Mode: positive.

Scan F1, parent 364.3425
    57.071 194 = C4H9+
    71.086 246 = C5H11+
    73.029 27
    85.102 130 = C6H13+
    89.060 999
    107.071 32
    133.086 168
    151.097 706 = C6H15O4+
    347.316 518 = C20H43O4+ (loss of NH3)
Assignment: Tentatively 2-[2-(2-tetradecoxyethoxy)ethoxy]ethanol, CCCCCCCCCCCCCCOCCOCCOCCO or a related isomer (C20H42O4, [M+NH4]+). Likely class: Organooxygen compounds. Retention time: 378 s.
Candidates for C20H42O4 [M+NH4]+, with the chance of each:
  2-[2-(2-tetradecoxyethoxy)ethoxy]ethanol, CCCCCCCCCCCCCCOCCOCCOCCO 59%
  none of these 41%

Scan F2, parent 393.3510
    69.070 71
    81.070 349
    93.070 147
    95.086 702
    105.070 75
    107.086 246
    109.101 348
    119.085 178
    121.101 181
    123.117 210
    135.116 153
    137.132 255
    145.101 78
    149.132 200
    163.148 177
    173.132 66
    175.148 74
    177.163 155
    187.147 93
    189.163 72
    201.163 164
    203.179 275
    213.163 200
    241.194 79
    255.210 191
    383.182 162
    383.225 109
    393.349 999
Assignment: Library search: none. Candidate ion formulas, none certain: C29H45+, score 0.70. Under C29H45+: fragments: 255.210 C19H27+, 213.163 C16H21+, 203.179 C15H23+, 189.163 C14H21+, 177.163 C13H21+, 175.148 C13H19+, 173.132 C13H17+, 163.148 C12H19+, 149.132 C11H17+, 145.101 C11H13+, 137.132 C10H17+, 135.116 C10H15+, 123.117 C9H15+, 121.101 C9H13+, 119.085 C9H11+, 109.101 C8H13+, 107.086 C8H11+, 105.070 C8H9+, 95.086 C7H11+, 93.070 C7H9+, 81.070 C6H9+, 69.070 C5H9+. Retention time: 378 s.

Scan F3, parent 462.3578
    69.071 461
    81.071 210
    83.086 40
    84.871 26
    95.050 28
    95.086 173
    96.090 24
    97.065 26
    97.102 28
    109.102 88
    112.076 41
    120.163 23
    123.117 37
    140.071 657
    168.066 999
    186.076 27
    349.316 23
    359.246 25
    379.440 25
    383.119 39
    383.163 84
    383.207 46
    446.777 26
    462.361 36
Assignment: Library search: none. No formula scored well. By mass alone: 109.102 C8H13+, 95.086 C7H11+, 81.071 C6H9+, 69.071 C5H9+. Retention time: 401 s.

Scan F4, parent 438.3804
    53.048 23
    75.874 24
    80.974 25
    89.060 854
    93.071 40 = C7H9+
    108.051 28
    115.887 30
    133.086 412
    135.080 164 = C9H11O+
    177.112 36
    239.149 999 = C10H23O6+
    383.133 55
    383.177 99
    383.221 30
    421.352 110 = C23H49O6+ (loss of NH3)
Assignment: Likely formula C23H48O6 ([M+NH4]+, ion C23H52NO6+). Likely class: Organooxygen compounds. Retention time: 402 s.
Candidates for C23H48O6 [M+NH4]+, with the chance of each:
  2-[2-[2-[2-(2-tridecoxyethoxy)ethoxy]ethoxy]ethoxy]ethanol, CCCCCCCCCCCCCOCCOCCOCCOCCOCCO 13%
  CCCCCCCCCCCC(C)OCCOCCOCCOCCOCCO (in silico) 8%
  CCCCCCCC(CCCCC)OCCOCCOCCOCCOCCO 3%
  none of these 76%

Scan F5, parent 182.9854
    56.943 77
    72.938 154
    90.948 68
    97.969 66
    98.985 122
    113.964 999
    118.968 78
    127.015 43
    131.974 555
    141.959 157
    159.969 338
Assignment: Likely inorganic or metal-containing ion. Retention time: 405 s.

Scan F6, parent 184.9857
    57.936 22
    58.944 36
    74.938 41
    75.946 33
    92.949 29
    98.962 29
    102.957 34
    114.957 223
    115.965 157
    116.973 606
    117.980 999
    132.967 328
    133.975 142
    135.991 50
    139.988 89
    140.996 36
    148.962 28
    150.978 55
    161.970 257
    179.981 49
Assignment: Likely inorganic or metal-containing ion. Retention time: 408 s.

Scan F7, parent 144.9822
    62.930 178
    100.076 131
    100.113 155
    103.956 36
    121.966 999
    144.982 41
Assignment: Likely inorganic or metal-containing ion. This scan alone may not settle the call. Retention time: 415 s.

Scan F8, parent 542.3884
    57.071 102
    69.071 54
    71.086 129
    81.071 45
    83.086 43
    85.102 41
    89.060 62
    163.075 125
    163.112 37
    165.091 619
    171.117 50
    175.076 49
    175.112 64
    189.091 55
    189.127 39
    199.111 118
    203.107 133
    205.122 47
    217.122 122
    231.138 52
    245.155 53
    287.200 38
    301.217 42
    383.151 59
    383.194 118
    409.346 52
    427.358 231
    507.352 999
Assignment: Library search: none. Candidate ion formulas, none certain: C30H56NO5S+, score 0.29. Neutral losses: H2O + NH3 to 507.352. By mass alone: 89.060 C4H9O2+, 71.086 C5H11+, 69.071 C5H9+, 57.071 C4H9+. Retention time: 416 s.

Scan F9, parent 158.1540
    57.071 28 = C4H9+
    58.066 179 = C3H8N+
    81.070 5
    85.065 10 = C5H9O+ (loss of C4H11N)
    102.092 110 = C5H12NO+ (loss of C4H8)
    123.117 37 = C9H15+ (loss of H2O + NH3)
    158.154 999 = C9H20NO+ precursor
Assignment: Likely 2,2,6,6-Tetramethyl-4-piperidinol, CC1(C)CC(O)CC(C)(C)N1 (C9H19NO, [M+H]+). Retention time: 423 s.
Candidates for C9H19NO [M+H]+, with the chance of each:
  2,2,6,6-Tetramethyl-4-piperidinol, CC1(C)CC(O)CC(C)(C)N1 77%
  none of these 23%

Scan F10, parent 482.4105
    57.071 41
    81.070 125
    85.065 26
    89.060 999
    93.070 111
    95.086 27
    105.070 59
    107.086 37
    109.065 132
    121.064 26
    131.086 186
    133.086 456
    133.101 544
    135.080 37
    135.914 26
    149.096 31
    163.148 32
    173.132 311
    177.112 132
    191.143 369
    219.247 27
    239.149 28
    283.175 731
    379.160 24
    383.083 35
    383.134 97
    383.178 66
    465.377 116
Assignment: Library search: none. No formula scored well. By mass alone: 173.132 C13H17+, 133.101 C10H13+, 131.086 C10H11+, 105.070 C8H9+, 93.070 C7H9+, 89.060 C4H9O2+, 81.070 C6H9+. Possible markers: 89.060 (polyethylene glycol unit). Retention time: 432 s.

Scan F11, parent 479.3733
    57.071 778 = C4H9+
    69.071 241 = C5H9+
    71.086 791 = C5H11+
    81.071 306 = C6H9+
    83.086 247 = C6H11+
    85.102 523 = C6H13+
    93.070 177 = C7H9+
    95.086 179 = C7H11+
    97.102 321 = C7H13+
    99.080 80 = C6H11O+
    101.060 334 = C5H9O2+
    107.086 182 = C8H11+
    109.102 82 = C8H13+
    111.117 88 = C8H15+
    121.101 227 = C9H13+
    127.076 999 = C7H11O2+
    129.055 877 = C6H9O3+
    135.117 184 = C10H15+
    139.075 89 = C8H11O2+
    149.133 217 = C11H17+
    163.148 99 = C12H19+
    167.143 84 = C11H19O+
    177.164 88 = C13H21+
    289.289 84 = C21H37+
    307.299 88 = C21H39O+
    383.147 134
    383.189 81
    479.373 491 = C29H51O5+ precursor
Assignment: Ion formula probably C29H51O5+. Another ion of the same compound would help confirm this. Retention time: 434 s.

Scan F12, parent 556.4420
    72.094 36
    89.060 999 = C4H9O2+
    109.067 41
    133.086 402 = C6H13O3+
    177.112 75 = C8H17O4+
    178.846 35
    280.828 36
    356.058 40
    371.227 372 = C16H35O9+
    383.147 72
    383.188 172
    383.231 74
    503.992 42
    556.440 51 = C28H62NO9+ precursor
Assignment: Tentatively Octaethylene glycol monododecyl ether, CCCCCCCCCCCCOCCOCCOCCOCCOCCOCCOCCOCCO or a related isomer (C28H58O9, [M+NH4]+). Likely class: Organooxygen compounds. Retention time: 441 s.
Candidates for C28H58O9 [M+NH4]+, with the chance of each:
  Octaethylene glycol monododecyl ether, CCCCCCCCCCCCOCCOCCOCCOCCOCCOCCOCCOCCO 42%
  none of these 58%

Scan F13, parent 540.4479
    80.959 32
    89.060 999
    132.960 36
    133.086 416
    174.211 35
    177.112 176
    327.202 696 = C14H31O8+
    383.147 44
    383.188 141
    383.232 82
    399.442 46
    523.414 54
    540.447 200 = C28H62NO8+ precursor
Assignment: Tentatively CCCCCCCCCCCCCCOCCOCCOCCOCCOCCOCCOCCO or a related isomer (C28H58O8, [M+NH4]+). Likely class: Organooxygen compounds. Retention time: 443 s.
Candidates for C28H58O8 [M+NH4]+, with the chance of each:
  CCCCCCCCCCCCCCOCCOCCOCCOCCOCCOCCOCCO 60%
  none of these 40%

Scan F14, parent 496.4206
    87.045 27
    89.060 999
    95.863 30
    133.086 339
    157.062 29
    173.836 24
    177.112 44
    234.171 29
    283.175 618 = C12H27O7+
    289.146 30
    329.085 30
    383.166 59
    383.209 89
    383.259 34
    479.395 43 = C26H55O7+ (loss of NH3)
    496.422 53 = C26H58NO7+ precursor
Assignment: Likely formula C26H54O7 ([M+NH4]+, ion C26H58NO7+). Likely class: Organooxygen compounds. Retention time: 452 s.
Candidates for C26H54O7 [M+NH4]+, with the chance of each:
  3,6,9,12,15,18-Hexaoxadotriacontan-1-ol, CCCCCCCCCCCCCCOCCOCCOCCOCCOCCOCCO 30%
  CCCCCCCCCCCCC(C)OCCOCCOCCOCCOCCOCCO (in silico) 7%
  none of these 63%

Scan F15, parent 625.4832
    57.071 27
    69.071 41 = C5H9+
    81.071 32
    93.071 37
    95.086 91 = C7H11+
    107.086 35
    109.101 33
    111.045 466 = C6H7O2+
    121.102 26
    125.060 105 = C7H9O2+
    135.081 44 = C9H11O+
    135.117 151 = C10H15+
    137.133 35
    145.101 103 = C11H13+
    163.112 224 = C11H15O+
    177.127 34
    181.122 999 = C11H17O2+
    183.138 27
    203.106 31
    273.186 27
    301.180 222 = C19H25O3+
    319.190 72 = C19H27O4+
    347.184 29
    383.332 27
    427.357 28
    565.461 42 = C38H61O3+ (loss of C2H4O2)
    607.466 36
    625.479 62 = C40H65O5+ precursor
Assignment: Ion formula probably C40H65O5+. Retention time: 459 s.

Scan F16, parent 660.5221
    69.071 138 = C5H9+
    81.071 73 = C6H9+
    93.071 60 = C7H9+
    95.086 143 = C7H11+
    107.086 154 = C8H11+
    109.102 119 = C8H13+
    111.045 344 = C6H7O2+
    121.101 66 = C9H13+
    125.060 61 = C7H9O2+
    130.159 123
    135.117 121 = C10H15+
    145.102 64 = C11H13+
    159.117 61 = C12H15+
    163.112 195 = C11H15O+
    177.128 110 = C12H17O+
    181.123 999 = C11H17O2+
    183.139 140 = C11H19O2+
    205.123 69 = C13H17O2+
    231.101 242 = C14H15O3+
    273.185 253 = C18H25O2+
    283.170 168 = C19H23O2+
    301.180 988 = C19H25O3+
    307.299 69 = C21H39O+
    319.191 341 = C19H27O4+
    347.187 215 = C20H27O5+
    589.463 69 = C40H61O3+ (loss of H9NO3)
    607.473 218 = C40H63O4+ (loss of 2 H2O + NH3)
    625.483 716 = C40H65O5+ (loss of H2O + NH3)
Assignment: Ion formula probably C40H70NO6+. Retention time: 460 s.
Candidates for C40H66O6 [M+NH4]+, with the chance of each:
  Cc1c(C)c2c(c(C)c1OCC(=O)CC(CCC(=O)C(C)C)C(=O)O)CCC(C)(CCCC(C)CCCC(C)CCCC(C)C)O2 11%
  none of these 89%

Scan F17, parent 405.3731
    57.071 64 = C4H9+
    62.961 10
    67.055 23 = C5H7+
    71.086 65 = C5H11+
    81.070 14 = C6H9+
    85.102 52 = C6H13+
    93.070 185 = C7H9+
    95.086 138 = C7H11+
    97.102 11 = C7H13+
    107.086 17 = C8H11+
    109.101 20 = C8H13+
    111.081 115 = C7H11O+
    127.076 11 = C7H11O2+
    139.075 218 = C8H11O2+
    143.020 12
    153.091 125 = C9H13O2+
    157.086 52
    167.106 74 = C10H15O2+
    181.122 50 = C11H17O2+
    195.138 43 = C12H19O2+
    209.153 44 = C13H21O2+
    223.168 17
    232.042 11
    237.185 17 = C15H25O2+
    251.202 11 = C16H27O2+
    265.218 17 = C17H29O2+
    405.372 999 = C27H49O2+ precursor
Assignment: Ion formula probably C27H49O2+. This scan alone may not settle the call. Retention time: 466 s.

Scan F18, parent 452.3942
    89.060 999
    104.894 47
    133.086 555
    239.149 906 = C10H23O6+
    383.201 188
    383.245 102
    435.366 212
Assignment: [M+NH4]+ of C24H50O6; probably CCCCCCCCCCCCCCOCCOCCOCCOCCOCCO or a near isomer. Likely class: Organooxygen compounds. Retention time: 470 s.
Candidates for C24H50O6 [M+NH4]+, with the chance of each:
  CCCCCCCCCCCCCCOCCOCCOCCOCCOCCO 73%
  none of these 27%

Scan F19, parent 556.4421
    89.060 999 = C4H9O2+
    133.086 497 = C6H13O3+
    153.195 51
    177.112 106 = C8H17O4+
    219.154 55
    345.900 63
    371.228 817 = C16H35O9+
    383.166 210
    383.212 208
    390.012 48
    482.580 55
    556.443 391 = C28H62NO9+ precursor
Assignment: Tentatively Octaethylene glycol monododecyl ether, CCCCCCCCCCCCOCCOCCOCCOCCOCCOCCOCCOCCO or a related isomer (C28H58O9, [M+NH4]+). Likely class: Organooxygen compounds. Retention time: 472 s.
Candidates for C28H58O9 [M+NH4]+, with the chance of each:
  Octaethylene glycol monododecyl ether, CCCCCCCCCCCCOCCOCCOCCOCCOCCOCCOCCOCCO 42%
  none of these 58%

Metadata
Organism: Balakata baccata
Mass spectrometer: Q Exactive
Study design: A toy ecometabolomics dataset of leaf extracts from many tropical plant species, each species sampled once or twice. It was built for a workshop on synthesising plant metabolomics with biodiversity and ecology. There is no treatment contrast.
Extract: ethyl acetate (100%)
Method: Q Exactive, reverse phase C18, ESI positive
Material: leaves
Dataset: sdiv ecometabolomics toydataset
